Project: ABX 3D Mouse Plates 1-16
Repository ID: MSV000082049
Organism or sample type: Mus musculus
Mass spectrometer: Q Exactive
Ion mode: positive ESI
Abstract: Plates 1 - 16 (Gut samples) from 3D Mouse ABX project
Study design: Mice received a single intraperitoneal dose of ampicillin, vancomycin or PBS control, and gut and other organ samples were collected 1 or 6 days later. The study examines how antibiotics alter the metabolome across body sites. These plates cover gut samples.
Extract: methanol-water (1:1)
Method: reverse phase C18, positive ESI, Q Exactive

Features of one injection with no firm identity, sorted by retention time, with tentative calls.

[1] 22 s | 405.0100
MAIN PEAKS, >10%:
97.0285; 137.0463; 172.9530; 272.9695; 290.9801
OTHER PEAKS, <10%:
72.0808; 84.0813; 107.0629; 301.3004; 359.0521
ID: Reads as inorganic or metal-containing ion. (p = 0.80)

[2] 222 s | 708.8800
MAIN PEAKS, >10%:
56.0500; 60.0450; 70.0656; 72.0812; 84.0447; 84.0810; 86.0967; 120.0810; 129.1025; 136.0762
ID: By mass alone: 136.0762 C8H10NO+, 129.1025 C6H13N2O+, 120.0810 C8H10N+, 86.0967 C5H12N+, 84.0810 C5H10N+, 84.0447 C4H6NO+, 72.0812 C4H10N+, 70.0656 C4H8N+, 60.0450 C2H6NO+, 56.0500 C3H6N+. Often a marker: 136.0762 (tyrosine immonium), 120.0810 (phenylalanine immonium), 86.0967 (leucine or isoleucine immonium); isomers are possible. No confident formula. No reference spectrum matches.

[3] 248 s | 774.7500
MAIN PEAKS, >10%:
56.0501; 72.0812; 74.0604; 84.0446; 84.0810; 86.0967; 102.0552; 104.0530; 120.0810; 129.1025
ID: By mass alone: 129.1025 C6H13N2O+, 120.0810 C8H10N+, 102.0552 C4H8NO2+, 86.0967 C5H12N+, 84.0810 C5H10N+, 84.0446 C4H6NO+, 74.0604 C3H8NO+, 72.0812 C4H10N+, 56.0501 C3H6N+. Often a marker: 120.0810 (phenylalanine immonium), 86.0967 (leucine or isoleucine immonium), 84.0810 (lysine or pipecolate immonium); isomers are possible. No confident formula. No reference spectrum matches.

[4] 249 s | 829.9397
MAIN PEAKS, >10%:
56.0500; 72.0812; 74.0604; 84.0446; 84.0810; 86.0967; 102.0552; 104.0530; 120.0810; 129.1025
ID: By mass alone: 129.1025 C6H13N2O+, 120.0810 C8H10N+, 102.0552 C4H8NO2+, 86.0967 C5H12N+, 84.0810 C5H10N+, 84.0446 C4H6NO+, 74.0604 C3H8NO+, 72.0812 C4H10N+, 56.0500 C3H6N+. Often a marker: 120.0810 (phenylalanine immonium), 86.0967 (leucine or isoleucine immonium), 84.0810 (lysine or pipecolate immonium); isomers are possible. No confident formula. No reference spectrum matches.

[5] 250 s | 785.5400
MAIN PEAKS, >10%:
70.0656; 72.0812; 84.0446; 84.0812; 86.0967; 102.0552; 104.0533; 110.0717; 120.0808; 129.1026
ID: By mass alone: 129.1026 C6H13N2O+, 120.0808 C8H10N+, 110.0717 C5H8N3+, 102.0552 C4H8NO2+, 86.0967 C5H12N+, 84.0812 C5H10N+, 84.0446 C4H6NO+, 72.0812 C4H10N+, 70.0656 C4H8N+. Often a marker: 120.0808 (phenylalanine immonium), 110.0717 (histidine immonium), 86.0967 (leucine or isoleucine immonium); isomers are possible. No confident formula. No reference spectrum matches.

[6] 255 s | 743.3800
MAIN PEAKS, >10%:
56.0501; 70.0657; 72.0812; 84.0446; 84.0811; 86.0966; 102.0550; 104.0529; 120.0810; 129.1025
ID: By mass alone: 129.1025 C6H13N2O+, 120.0810 C8H10N+, 102.0550 C4H8NO2+, 86.0966 C5H12N+, 84.0811 C5H10N+, 84.0446 C4H6NO+, 72.0812 C4H10N+, 70.0657 C4H8N+, 56.0501 C3H6N+. Often a marker: 120.0810 (phenylalanine immonium), 86.0966 (leucine or isoleucine immonium), 84.0811 (lysine or pipecolate immonium); isomers are possible. No confident formula. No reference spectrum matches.

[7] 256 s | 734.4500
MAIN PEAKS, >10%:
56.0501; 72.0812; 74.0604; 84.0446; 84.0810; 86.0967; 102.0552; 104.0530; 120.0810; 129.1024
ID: By mass alone: 129.1024 C6H13N2O+, 120.0810 C8H10N+, 102.0552 C4H8NO2+, 86.0967 C5H12N+, 84.0810 C5H10N+, 84.0446 C4H6NO+, 74.0604 C3H8NO+, 72.0812 C4H10N+, 56.0501 C3H6N+. Often a marker: 120.0810 (phenylalanine immonium), 86.0967 (leucine or isoleucine immonium), 84.0810 (lysine or pipecolate immonium); isomers are possible. No confident formula. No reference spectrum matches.

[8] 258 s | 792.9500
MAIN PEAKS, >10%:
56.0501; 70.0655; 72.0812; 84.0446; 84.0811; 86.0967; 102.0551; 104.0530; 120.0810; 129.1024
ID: By mass alone: 129.1024 C6H13N2O+, 120.0810 C8H10N+, 102.0551 C4H8NO2+, 86.0967 C5H12N+, 84.0811 C5H10N+, 84.0446 C4H6NO+, 72.0812 C4H10N+, 70.0655 C4H8N+, 56.0501 C3H6N+. Often a marker: 120.0810 (phenylalanine immonium), 86.0967 (leucine or isoleucine immonium), 84.0811 (lysine or pipecolate immonium); isomers are possible. No confident formula. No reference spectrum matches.

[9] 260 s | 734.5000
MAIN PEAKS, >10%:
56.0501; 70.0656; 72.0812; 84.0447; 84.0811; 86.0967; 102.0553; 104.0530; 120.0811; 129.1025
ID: By mass alone: 129.1025 C6H13N2O+, 120.0811 C8H10N+, 102.0553 C4H8NO2+, 86.0967 C5H12N+, 84.0811 C5H10N+, 84.0447 C4H6NO+, 72.0812 C4H10N+, 70.0656 C4H8N+, 56.0501 C3H6N+. Often a marker: 120.0811 (phenylalanine immonium), 86.0967 (leucine or isoleucine immonium), 84.0811 (lysine or pipecolate immonium); isomers are possible. No confident formula. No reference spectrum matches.

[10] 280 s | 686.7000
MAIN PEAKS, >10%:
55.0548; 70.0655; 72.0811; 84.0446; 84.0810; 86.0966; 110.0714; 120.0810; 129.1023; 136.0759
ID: By mass alone: 136.0759 C8H10NO+, 129.1023 C6H13N2O+, 120.0810 C8H10N+, 110.0714 C5H8N3+, 86.0966 C5H12N+, 84.0810 C5H10N+, 84.0446 C4H6NO+, 72.0811 C4H10N+, 70.0655 C4H8N+, 55.0548 C4H7+. Often a marker: 136.0759 (tyrosine immonium), 120.0810 (phenylalanine immonium), 110.0714 (histidine immonium); isomers are possible. No confident formula. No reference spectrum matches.

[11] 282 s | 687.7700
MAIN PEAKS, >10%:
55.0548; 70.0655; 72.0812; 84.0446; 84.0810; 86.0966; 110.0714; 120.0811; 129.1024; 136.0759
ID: By mass alone: 136.0759 C8H10NO+, 129.1024 C6H13N2O+, 120.0811 C8H10N+, 110.0714 C5H8N3+, 86.0966 C5H12N+, 84.0810 C5H10N+, 84.0446 C4H6NO+, 72.0812 C4H10N+, 70.0655 C4H8N+, 55.0548 C4H7+. Often a marker: 136.0759 (tyrosine immonium), 120.0811 (phenylalanine immonium), 110.0714 (histidine immonium); isomers are possible. No confident formula. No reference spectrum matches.

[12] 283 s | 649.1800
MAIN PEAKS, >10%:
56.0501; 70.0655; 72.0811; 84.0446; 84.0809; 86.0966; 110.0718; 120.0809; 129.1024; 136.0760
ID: By mass alone: 136.0760 C8H10NO+, 129.1024 C6H13N2O+, 120.0809 C8H10N+, 86.0966 C5H12N+, 84.0809 C5H10N+, 84.0446 C4H6NO+, 72.0811 C4H10N+, 70.0655 C4H8N+, 56.0501 C3H6N+. Often a marker: 136.0760 (tyrosine immonium), 120.0809 (phenylalanine immonium), 86.0966 (leucine or isoleucine immonium); isomers are possible. No confident formula. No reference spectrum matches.

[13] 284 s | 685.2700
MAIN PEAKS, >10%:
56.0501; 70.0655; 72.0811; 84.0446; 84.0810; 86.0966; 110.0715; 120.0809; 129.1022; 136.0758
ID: By mass alone: 136.0758 C8H10NO+, 129.1022 C6H13N2O+, 120.0809 C8H10N+, 110.0715 C5H8N3+, 86.0966 C5H12N+, 84.0810 C5H10N+, 84.0446 C4H6NO+, 72.0811 C4H10N+, 70.0655 C4H8N+, 56.0501 C3H6N+. Often a marker: 136.0758 (tyrosine immonium), 120.0809 (phenylalanine immonium), 110.0715 (histidine immonium); isomers are possible. No confident formula. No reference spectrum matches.

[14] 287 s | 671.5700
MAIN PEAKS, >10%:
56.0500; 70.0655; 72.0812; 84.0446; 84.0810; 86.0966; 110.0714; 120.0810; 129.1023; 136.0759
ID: By mass alone: 136.0759 C8H10NO+, 129.1023 C6H13N2O+, 120.0810 C8H10N+, 110.0714 C5H8N3+, 86.0966 C5H12N+, 84.0810 C5H10N+, 84.0446 C4H6NO+, 72.0812 C4H10N+, 70.0655 C4H8N+, 56.0500 C3H6N+. Often a marker: 136.0759 (tyrosine immonium), 120.0810 (phenylalanine immonium), 110.0714 (histidine immonium); isomers are possible. No confident formula. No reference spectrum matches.

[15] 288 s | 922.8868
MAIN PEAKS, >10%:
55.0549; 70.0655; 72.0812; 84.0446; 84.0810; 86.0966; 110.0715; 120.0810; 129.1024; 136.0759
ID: By mass alone: 136.0759 C8H10NO+, 129.1024 C6H13N2O+, 120.0810 C8H10N+, 110.0715 C5H8N3+, 86.0966 C5H12N+, 84.0810 C5H10N+, 84.0446 C4H6NO+, 72.0812 C4H10N+, 70.0655 C4H8N+, 55.0549 C4H7+. Often a marker: 136.0759 (tyrosine immonium), 120.0810 (phenylalanine immonium), 110.0715 (histidine immonium); isomers are possible. No confident formula. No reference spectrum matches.

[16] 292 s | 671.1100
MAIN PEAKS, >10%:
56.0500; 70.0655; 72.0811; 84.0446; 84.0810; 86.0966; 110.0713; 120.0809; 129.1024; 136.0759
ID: By mass alone: 136.0759 C8H10NO+, 129.1024 C6H13N2O+, 120.0809 C8H10N+, 110.0713 C5H8N3+, 86.0966 C5H12N+, 84.0810 C5H10N+, 84.0446 C4H6NO+, 72.0811 C4H10N+, 70.0655 C4H8N+, 56.0500 C3H6N+. Often a marker: 136.0759 (tyrosine immonium), 120.0809 (phenylalanine immonium), 110.0713 (histidine immonium); isomers are possible. No confident formula. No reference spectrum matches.

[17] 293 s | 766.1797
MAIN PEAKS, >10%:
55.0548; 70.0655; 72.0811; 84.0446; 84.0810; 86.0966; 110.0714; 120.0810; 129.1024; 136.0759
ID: By mass alone: 136.0759 C8H10NO+, 129.1024 C6H13N2O+, 120.0810 C8H10N+, 110.0714 C5H8N3+, 86.0966 C5H12N+, 84.0810 C5H10N+, 84.0446 C4H6NO+, 72.0811 C4H10N+, 70.0655 C4H8N+, 55.0548 C4H7+. Often a marker: 136.0759 (tyrosine immonium), 120.0810 (phenylalanine immonium), 110.0714 (histidine immonium); isomers are possible. No confident formula. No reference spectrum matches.

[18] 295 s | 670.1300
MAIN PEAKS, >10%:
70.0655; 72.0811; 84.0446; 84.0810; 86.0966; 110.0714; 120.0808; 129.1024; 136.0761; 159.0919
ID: By mass alone: 159.0919 C10H11N2+, 136.0761 C8H10NO+, 129.1024 C6H13N2O+, 120.0808 C8H10N+, 110.0714 C5H8N3+, 86.0966 C5H12N+, 84.0810 C5H10N+, 84.0446 C4H6NO+, 72.0811 C4H10N+, 70.0655 C4H8N+. Often a marker: 159.0919 (tryptophan immonium), 136.0761 (tyrosine immonium), 120.0808 (phenylalanine immonium); isomers are possible. No confident formula. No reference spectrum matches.

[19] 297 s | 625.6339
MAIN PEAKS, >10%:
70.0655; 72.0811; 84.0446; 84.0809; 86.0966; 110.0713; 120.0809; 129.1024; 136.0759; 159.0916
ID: By mass alone: 159.0916 C10H11N2+, 136.0759 C8H10NO+, 129.1024 C6H13N2O+, 120.0809 C8H10N+, 110.0713 C5H8N3+, 86.0966 C5H12N+, 84.0809 C5H10N+, 84.0446 C4H6NO+, 72.0811 C4H10N+, 70.0655 C4H8N+. Often a marker: 159.0916 (tryptophan immonium), 136.0759 (tyrosine immonium), 120.0809 (phenylalanine immonium); isomers are possible. No confident formula. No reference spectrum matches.

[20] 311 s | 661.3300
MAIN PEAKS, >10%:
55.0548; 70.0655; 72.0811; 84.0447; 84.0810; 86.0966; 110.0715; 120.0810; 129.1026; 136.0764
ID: By mass alone: 136.0764 C8H10NO+, 129.1026 C6H13N2O+, 120.0810 C8H10N+, 110.0715 C5H8N3+, 86.0966 C5H12N+, 84.0810 C5H10N+, 84.0447 C4H6NO+, 72.0811 C4H10N+, 70.0655 C4H8N+, 55.0548 C4H7+. Often a marker: 136.0764 (tyrosine immonium), 120.0810 (phenylalanine immonium), 110.0715 (histidine immonium); isomers are possible. Tentative formulas, best first: C29H49N4O13+ (score 0.09, explains 94%). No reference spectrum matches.

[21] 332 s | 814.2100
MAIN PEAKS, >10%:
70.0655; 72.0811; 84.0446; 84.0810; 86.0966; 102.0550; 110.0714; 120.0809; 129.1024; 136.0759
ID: By mass alone: 136.0759 C8H10NO+, 129.1024 C6H13N2O+, 120.0809 C8H10N+, 110.0714 C5H8N3+, 102.0550 C4H8NO2+, 86.0966 C5H12N+, 84.0810 C5H10N+, 84.0446 C4H6NO+, 72.0811 C4H10N+, 70.0655 C4H8N+. Often a marker: 136.0759 (tyrosine immonium), 120.0809 (phenylalanine immonium), 110.0714 (histidine immonium); isomers are possible. No confident formula. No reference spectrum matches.

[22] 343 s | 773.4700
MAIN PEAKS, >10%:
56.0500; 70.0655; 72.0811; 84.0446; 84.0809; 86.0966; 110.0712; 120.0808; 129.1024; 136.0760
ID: By mass alone: 136.0760 C8H10NO+, 129.1024 C6H13N2O+, 120.0808 C8H10N+, 110.0712 C5H8N3+, 86.0966 C5H12N+, 84.0809 C5H10N+, 84.0446 C4H6NO+, 72.0811 C4H10N+, 70.0655 C4H8N+, 56.0500 C3H6N+. Often a marker: 136.0760 (tyrosine immonium), 120.0808 (phenylalanine immonium), 110.0712 (histidine immonium); isomers are possible. No confident formula. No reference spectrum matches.

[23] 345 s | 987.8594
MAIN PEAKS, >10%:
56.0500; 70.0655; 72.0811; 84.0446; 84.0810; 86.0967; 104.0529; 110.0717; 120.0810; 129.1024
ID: By mass alone: 129.1024 C6H13N2O+, 120.0810 C8H10N+, 86.0967 C5H12N+, 84.0810 C5H10N+, 84.0446 C4H6NO+, 72.0811 C4H10N+, 70.0655 C4H8N+, 56.0500 C3H6N+. Often a marker: 120.0810 (phenylalanine immonium), 86.0967 (leucine or isoleucine immonium), 84.0810 (lysine or pipecolate immonium); isomers are possible. No confident formula. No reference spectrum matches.

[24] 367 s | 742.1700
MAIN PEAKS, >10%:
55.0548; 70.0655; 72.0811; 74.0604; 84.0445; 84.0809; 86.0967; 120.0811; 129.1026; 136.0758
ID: By mass alone: 136.0758 C8H10NO+, 129.1026 C6H13N2O+, 120.0811 C8H10N+, 86.0967 C5H12N+, 84.0809 C5H10N+, 84.0445 C4H6NO+, 74.0604 C3H8NO+, 72.0811 C4H10N+, 70.0655 C4H8N+, 55.0548 C4H7+. Often a marker: 136.0758 (tyrosine immonium), 120.0811 (phenylalanine immonium), 86.0967 (leucine or isoleucine immonium); isomers are possible. No confident formula. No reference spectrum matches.

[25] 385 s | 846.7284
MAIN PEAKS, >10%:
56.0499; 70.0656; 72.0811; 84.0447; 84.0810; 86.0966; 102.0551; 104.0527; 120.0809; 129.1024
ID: By mass alone: 129.1024 C6H13N2O+, 120.0809 C8H10N+, 102.0551 C4H8NO2+, 86.0966 C5H12N+, 84.0810 C5H10N+, 84.0447 C4H6NO+, 72.0811 C4H10N+, 70.0656 C4H8N+, 56.0499 C3H6N+. Often a marker: 120.0809 (phenylalanine immonium), 84.0810 (lysine or pipecolate immonium), 84.0447 (glutamate or glutamine fragment); isomers are possible. No confident formula. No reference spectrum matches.

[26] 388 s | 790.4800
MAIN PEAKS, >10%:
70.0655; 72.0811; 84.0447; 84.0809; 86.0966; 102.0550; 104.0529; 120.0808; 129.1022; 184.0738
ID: By mass alone: 129.1022 C6H13N2O+, 120.0808 C8H10N+, 102.0550 C4H8NO2+, 86.0966 C5H12N+, 84.0809 C5H10N+, 84.0447 C4H6NO+, 72.0811 C4H10N+, 70.0655 C4H8N+. Often a marker: 120.0808 (phenylalanine immonium), 84.0809 (lysine or pipecolate immonium), 84.0447 (glutamate or glutamine fragment); isomers are possible. No confident formula. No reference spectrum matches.

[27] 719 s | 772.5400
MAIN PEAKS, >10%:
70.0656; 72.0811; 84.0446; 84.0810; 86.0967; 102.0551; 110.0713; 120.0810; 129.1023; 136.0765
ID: By mass alone: 136.0765 C8H10NO+, 129.1023 C6H13N2O+, 120.0810 C8H10N+, 110.0713 C5H8N3+, 102.0551 C4H8NO2+, 86.0967 C5H12N+, 84.0810 C5H10N+, 84.0446 C4H6NO+, 72.0811 C4H10N+, 70.0656 C4H8N+. Often a marker: 136.0765 (tyrosine immonium), 120.0810 (phenylalanine immonium), 110.0713 (histidine immonium); isomers are possible. No confident formula. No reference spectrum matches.
